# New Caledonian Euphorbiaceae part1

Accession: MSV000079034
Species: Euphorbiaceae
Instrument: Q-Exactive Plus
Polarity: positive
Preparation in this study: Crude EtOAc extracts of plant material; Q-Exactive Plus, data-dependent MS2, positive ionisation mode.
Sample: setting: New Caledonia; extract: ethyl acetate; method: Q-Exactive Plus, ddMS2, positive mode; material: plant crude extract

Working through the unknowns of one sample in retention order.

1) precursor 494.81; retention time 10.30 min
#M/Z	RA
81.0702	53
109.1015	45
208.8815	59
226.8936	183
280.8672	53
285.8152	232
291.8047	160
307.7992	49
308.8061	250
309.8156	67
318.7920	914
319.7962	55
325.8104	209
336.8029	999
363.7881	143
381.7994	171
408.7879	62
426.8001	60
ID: Reads as inorganic or metal-containing ion. Estimated probability 0.80.

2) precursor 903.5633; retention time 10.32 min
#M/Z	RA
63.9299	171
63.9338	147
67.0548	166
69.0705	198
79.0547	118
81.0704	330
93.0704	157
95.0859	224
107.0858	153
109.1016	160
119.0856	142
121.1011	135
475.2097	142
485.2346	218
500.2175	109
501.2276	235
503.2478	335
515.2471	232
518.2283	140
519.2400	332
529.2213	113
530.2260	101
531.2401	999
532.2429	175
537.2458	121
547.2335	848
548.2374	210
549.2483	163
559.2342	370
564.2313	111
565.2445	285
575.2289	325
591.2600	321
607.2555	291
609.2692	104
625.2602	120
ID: Small ions: 95.0859 C7H11+, 81.0704 C6H9+, 69.0705 C5H9+. Formula: undetermined. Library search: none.

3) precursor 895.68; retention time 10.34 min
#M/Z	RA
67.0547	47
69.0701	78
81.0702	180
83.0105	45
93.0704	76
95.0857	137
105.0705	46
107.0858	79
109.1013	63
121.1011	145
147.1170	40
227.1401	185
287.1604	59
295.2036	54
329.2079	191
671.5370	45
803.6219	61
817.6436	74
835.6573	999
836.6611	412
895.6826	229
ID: Small ions: 107.0858 C8H11+, 95.0857 C7H11+, 81.0702 C6H9+. Formula: undetermined. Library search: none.

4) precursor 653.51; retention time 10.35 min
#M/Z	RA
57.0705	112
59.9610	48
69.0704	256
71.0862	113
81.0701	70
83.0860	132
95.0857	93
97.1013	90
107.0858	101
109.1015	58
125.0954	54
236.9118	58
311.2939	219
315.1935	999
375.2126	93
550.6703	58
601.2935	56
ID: Small ions: 83.0860 C6H11+, 71.0862 C5H11+, 69.0704 C5H9+. Formula: undetermined. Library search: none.

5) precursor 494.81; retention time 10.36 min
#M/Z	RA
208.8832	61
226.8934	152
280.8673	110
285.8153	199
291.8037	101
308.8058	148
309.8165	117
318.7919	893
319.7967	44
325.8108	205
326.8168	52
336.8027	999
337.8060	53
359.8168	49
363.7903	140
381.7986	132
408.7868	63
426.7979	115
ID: Reads as inorganic or metal-containing ion. Estimated probability 0.80.

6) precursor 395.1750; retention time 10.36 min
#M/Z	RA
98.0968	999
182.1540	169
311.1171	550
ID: Small ions: 98.0968 C6H12N+. Formula: undetermined. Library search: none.

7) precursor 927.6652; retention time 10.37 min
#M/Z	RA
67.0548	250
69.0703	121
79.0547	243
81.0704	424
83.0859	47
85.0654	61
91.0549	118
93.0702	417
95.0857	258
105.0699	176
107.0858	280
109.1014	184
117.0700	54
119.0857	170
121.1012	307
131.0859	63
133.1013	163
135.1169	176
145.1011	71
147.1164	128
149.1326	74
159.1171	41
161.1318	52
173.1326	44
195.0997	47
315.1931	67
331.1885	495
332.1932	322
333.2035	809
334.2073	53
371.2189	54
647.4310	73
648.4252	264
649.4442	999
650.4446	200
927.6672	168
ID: Small ions: 107.0858 C8H11+, 93.0702 C7H9+, 81.0704 C6H9+. Formula: undetermined. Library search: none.

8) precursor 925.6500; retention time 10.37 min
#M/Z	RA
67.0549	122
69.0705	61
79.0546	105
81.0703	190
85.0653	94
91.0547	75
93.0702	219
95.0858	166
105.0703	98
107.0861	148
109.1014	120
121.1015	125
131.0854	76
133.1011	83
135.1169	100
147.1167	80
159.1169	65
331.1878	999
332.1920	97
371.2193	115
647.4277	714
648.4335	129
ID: Small ions: 95.0858 C7H11+, 93.0702 C7H9+, 81.0703 C6H9+. Formula: undetermined. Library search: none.

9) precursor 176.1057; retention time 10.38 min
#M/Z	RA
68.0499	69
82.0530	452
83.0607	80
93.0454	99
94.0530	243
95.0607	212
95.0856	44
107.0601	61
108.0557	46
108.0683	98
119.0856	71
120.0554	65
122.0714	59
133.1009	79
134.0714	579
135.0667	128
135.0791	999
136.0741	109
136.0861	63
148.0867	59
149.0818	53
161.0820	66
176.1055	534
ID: Small ions: 135.0667 C6H7N4+, 134.0714 C7H8N3+, 119.0856 C9H11+. Formula: undetermined. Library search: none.

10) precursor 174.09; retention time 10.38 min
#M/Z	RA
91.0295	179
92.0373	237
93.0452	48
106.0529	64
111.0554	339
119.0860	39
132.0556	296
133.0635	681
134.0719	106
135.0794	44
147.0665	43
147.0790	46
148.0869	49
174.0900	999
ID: Small ions: 132.0556 C7H6N3+, 119.0860 C9H11+. Formula: undetermined. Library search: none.

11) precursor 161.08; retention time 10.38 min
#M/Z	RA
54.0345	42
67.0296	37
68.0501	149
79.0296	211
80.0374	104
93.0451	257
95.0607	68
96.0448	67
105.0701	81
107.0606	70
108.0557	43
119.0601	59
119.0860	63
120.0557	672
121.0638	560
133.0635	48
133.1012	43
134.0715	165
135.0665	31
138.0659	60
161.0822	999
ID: Small ions: 93.0451 C5H5N2+, 79.0296 C4H3N2+, 68.0501 C4H6N+. Formula: undetermined. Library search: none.

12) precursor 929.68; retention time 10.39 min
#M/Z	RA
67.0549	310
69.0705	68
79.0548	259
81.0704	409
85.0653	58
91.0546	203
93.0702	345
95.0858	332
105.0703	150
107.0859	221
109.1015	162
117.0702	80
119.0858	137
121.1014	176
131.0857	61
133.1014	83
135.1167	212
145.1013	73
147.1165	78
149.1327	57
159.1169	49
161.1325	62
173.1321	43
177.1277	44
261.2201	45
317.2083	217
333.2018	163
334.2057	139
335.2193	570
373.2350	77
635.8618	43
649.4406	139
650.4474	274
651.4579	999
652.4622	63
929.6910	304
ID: Small ions: 95.0858 C7H11+, 93.0702 C7H9+, 81.0704 C6H9+. Formula: undetermined. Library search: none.

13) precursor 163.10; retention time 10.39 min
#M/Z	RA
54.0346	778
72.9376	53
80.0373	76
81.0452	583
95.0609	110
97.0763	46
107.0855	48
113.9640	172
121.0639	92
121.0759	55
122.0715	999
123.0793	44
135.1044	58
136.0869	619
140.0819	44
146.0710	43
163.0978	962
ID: Small ions: 122.0715 C6H8N3+, 81.0452 C4H5N2+, 54.0346 C3H4N+. Formula: undetermined. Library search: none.

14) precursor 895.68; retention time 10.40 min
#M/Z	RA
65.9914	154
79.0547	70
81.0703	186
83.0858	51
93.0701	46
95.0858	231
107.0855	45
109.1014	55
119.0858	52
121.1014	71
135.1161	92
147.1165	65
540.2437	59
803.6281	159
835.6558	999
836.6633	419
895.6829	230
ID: Small ions: 95.0858 C7H11+, 81.0703 C6H9+, 79.0547 C6H7+. Formula: undetermined. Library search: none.

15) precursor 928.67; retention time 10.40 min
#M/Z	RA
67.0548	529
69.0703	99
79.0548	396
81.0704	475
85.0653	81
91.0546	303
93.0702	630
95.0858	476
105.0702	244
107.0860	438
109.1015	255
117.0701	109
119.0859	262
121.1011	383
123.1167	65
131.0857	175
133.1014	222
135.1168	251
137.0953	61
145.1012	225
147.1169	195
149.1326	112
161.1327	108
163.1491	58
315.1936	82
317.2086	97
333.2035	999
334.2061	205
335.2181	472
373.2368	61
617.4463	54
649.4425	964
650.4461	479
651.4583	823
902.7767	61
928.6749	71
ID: Ion formula probably C57H92NaO8+.

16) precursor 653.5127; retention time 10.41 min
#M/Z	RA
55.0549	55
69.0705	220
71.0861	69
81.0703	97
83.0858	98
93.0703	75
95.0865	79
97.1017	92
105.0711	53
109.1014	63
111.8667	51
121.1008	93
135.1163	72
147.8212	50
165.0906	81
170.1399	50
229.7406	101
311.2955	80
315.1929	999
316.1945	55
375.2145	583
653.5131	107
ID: Small ions: 83.0858 C6H11+, 81.0703 C6H9+, 69.0705 C5H9+. Formula: undetermined. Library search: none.
